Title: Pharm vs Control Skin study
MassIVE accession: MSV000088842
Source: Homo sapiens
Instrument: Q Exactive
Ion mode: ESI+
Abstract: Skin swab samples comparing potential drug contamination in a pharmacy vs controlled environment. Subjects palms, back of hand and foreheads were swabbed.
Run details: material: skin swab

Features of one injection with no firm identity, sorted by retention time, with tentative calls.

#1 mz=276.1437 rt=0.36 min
{"mz": [60.0449, 69.0703, 70.0656, 72.0812, 84.0810, 86.0966, 88.0395, 97.0285, 98.0967, 127.0391, 129.1023, 132.1020, 143.0579, 143.1181, 144.1021, 159.1129, 161.0686, 163.0716, 171.1129, 173.1287, 187.1080, 210.1130, 212.1283, 230.1390, 248.1496, 258.1337, 259.1487, 276.1442], "y": [7, 7, 7, 21, 7, 100, 25, 13, 6, 10, 9, 33, 9, 19, 8, 32, 9, 8, 7, 11, 8, 12, 24, 79, 11, 70, 6, 66], "ion": ["C2H6NO+", "C5H9+", "C4H8N+", "C4H10N+", "C5H10N+ (C7H12O6 lost)", "C5H12N+ (C7H10O6 lost)", "C3H6NO2+ (C9H16O4 lost)", "C5H5O2+ (C7H17NO4 lost)", "C6H12N+ (C6H10O6 lost)", "C6H7O3+ (C6H15NO3 lost)", "", "C6H14NO2+ (C6H8O4 lost)", "", "", "C7H14NO2+ (C5H8O4 lost)", "", "", "", "", "", "", "C11H16NO3+ (CH6O3 lost)", "C11H18NO3+ (CH2O2 + H2O lost)", "C11H20NO4+ (CH2O2 lost)", "C11H22NO5+ (CO lost)", "C12H20NO5+ (H2O lost)", "", "C12H22NO6+ precursor"]}
-> Tentative composition C12H22NO6+.

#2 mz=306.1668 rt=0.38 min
{"mz": [60.0450, 72.0812, 86.0966, 87.0553, 97.0650, 106.0499, 115.0755, 116.0705, 128.1074, 132.1021, 173.1287, 174.0394, 175.1075, 189.0879, 201.1232], "y": [9, 5, 99, 7, 8, 5, 5, 6, 7, 84, 100, 16, 6, 6, 13], "ion": ["C2H6NO+", "C4H10N+", "C5H12N+", "C3H7N2O+", "C6H9O+", "C3H8NO3+", "C6H11O2+ (C6H13N3O4 lost)", "C5H10NO2+ (C7H14N2O4 lost)", "C7H14NO+ (C5H10N2O5 lost)", "C6H14NO2+ (C6H10N2O4 lost)", "C8H17N2O2+ (C4H7NO4 lost)", "C6H8NO5+ (C6H16N2O lost)", "C7H15N2O3+ (C5H9NO3 lost)", "C7H13N2O4+ (C5H11NO2 lost)", "C9H17N2O3+ (C3H7NO3 lost)"]}
-> C12H24N3O6+; most likely C12H23N3O6 as [M+H]+. No structure assigned. Class: Polypeptides.
Chance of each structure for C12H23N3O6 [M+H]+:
  16% Ser-Leu-Ser, CC(C)CC(NC(=O)C(N)CO)C(=O)NC(CO)C(=O)O
  4% Ser-Ile-Ser, CCC(C)C(NC(=O)C(N)CO)C(=O)NC(CO)C(=O)O
  80% something else

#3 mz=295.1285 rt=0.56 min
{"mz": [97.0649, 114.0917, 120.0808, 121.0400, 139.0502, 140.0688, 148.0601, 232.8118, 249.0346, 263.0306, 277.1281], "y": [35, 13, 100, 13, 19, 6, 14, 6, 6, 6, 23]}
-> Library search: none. Formula candidates: C14H19N2O5+, score 0.29. Fragments with one fitting formula: 139.0502 C6H7N2O2+, 120.0808 C8H10N+, 114.0917 C6H12NO+, 97.0649 C6H9O+. Often a marker: 120.0808 (phenylalanine immonium); isomers are possible.

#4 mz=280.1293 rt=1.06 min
{"mz": [53.0754, 78.0483, 82.8778, 87.0555, 115.0502, 120.0810, 166.0866, 177.1026, 223.1083, 274.8315], "y": [5, 14, 6, 17, 20, 100, 72, 9, 14, 7], "ion": ["", "", "", "C3H7N2O+ (C10H11NO3 lost)", "C4H7N2O2+ (C9H11NO2 lost)", "C8H10N+ (C5H8N2O4 lost)", "C9H12NO2+ (C4H6N2O2 lost)", "C10H13N2O+ (C3H5NO3 lost)", "C11H15N2O3+ (C2H3NO lost)", ""]}
-> Likely Gly-Gly-Phe, NCC(=O)NCC(=O)NC(Cc1ccccc1)C(=O)O or a close isomer (C13H17N3O4, [M+H]+). Class: Carboxylic acids and derivatives.
Chance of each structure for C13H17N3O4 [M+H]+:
  74% Gly-Gly-Phe, NCC(=O)NCC(=O)NC(Cc1ccccc1)C(=O)O
  26% something else

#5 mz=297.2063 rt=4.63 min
{"mz": [57.0706, 67.0547, 69.0704, 71.0859, 81.0701, 93.0698, 95.0856, 97.0648, 99.0805, 105.0701, 107.0857, 109.0650, 109.1012, 111.0804, 119.0862, 121.1015, 127.1115, 133.0648, 133.1012, 135.1170, 145.1016, 147.0806, 151.1119, 155.1068, 163.1118, 261.1854, 279.1962, 279.2324], "y": [18, 27, 16, 26, 43, 25, 54, 16, 33, 15, 30, 31, 35, 16, 22, 23, 24, 100, 19, 19, 20, 19, 29, 22, 57, 55, 66, 40], "ion": ["C4H9+", "C5H7+", "C5H9+", "C5H11+", "C6H9+", "C7H9+", "C7H11+", "C6H9O+", "C6H11O+ (C11H18O3 lost)", "C8H9+ (C9H20O4 lost)", "C8H11+ (C9H18O4 lost)", "C7H9O+ (C10H20O3 lost)", "C8H13+ (C9H16O4 lost)", "C7H11O+ (C10H18O3 lost)", "C9H11+ (C8H18O4 lost)", "C9H13+ (C8H16O4 lost)", "C8H15O+ (C9H14O3 lost)", "C9H9O+ (C8H20O3 lost)", "C10H13+ (C7H16O4 lost)", "C10H15+ (C7H14O4 lost)", "C11H13+ (C6H16O4 lost)", "C10H11O+ (C7H18O3 lost)", "C10H15O+ (C7H14O3 lost)", "C9H15O2+ (C8H14O2 lost)", "C11H15O+ (C6H14O3 lost)", "C17H25O2+ (2 H2O lost)", "C17H27O3+ (H2O lost)", ""]}
-> Composition C17H29O4+; not identified further. A better scan would help confirm this.

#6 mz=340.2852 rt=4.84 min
{"mz": [56.0023, 57.0704, 60.0449, 61.9466, 62.9122, 69.0702, 81.0703, 83.0859, 84.0445, 93.0705, 95.0858, 102.0549, 109.0650, 193.9136, 254.9530, 259.1694, 262.2527, 263.2369, 278.9848, 280.2635], "y": [5, 7, 100, 6, 5, 6, 7, 7, 6, 5, 10, 22, 10, 6, 7, 10, 20, 38, 8, 73], "ion": ["", "C4H9+", "C2H6NO+", "", "", "C5H9+", "C6H9+", "C6H11+", "C4H6NO+", "C7H9+", "C7H11+", "C4H8NO2+", "C7H9O+", "", "", "", "C18H32N+ (C2H6O3 lost)", "C18H31O+ (C2H7NO2 lost)", "", "C18H34NO+ (C2H4O2 lost)"]}
-> A weak lead: Cer 20:2;O2, C20H37NO3, [M+H]+.

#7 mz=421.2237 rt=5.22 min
{"mz": [79.9920, 109.0645, 121.1015, 149.0957, 203.0882, 341.2666], "y": [4, 4, 5, 5, 4, 100], "ion": ["", "C7H9O+", "C9H13+", "C10H13O+", "C13H15S+", "C18H38NaO4+ (SO3 lost)"]}
-> [M+Na]+ of C18H38O7S; a weak lead is 2-[2-(2-dodecoxyethoxy)ethoxy]ethyl hydrogen sulfate, CCCCCCCCCCCCOCCOCCOCCOS(=O)(=O)O or something close to it. Class: Organic sulfuric acids and derivatives. This ion alone may not settle the call.
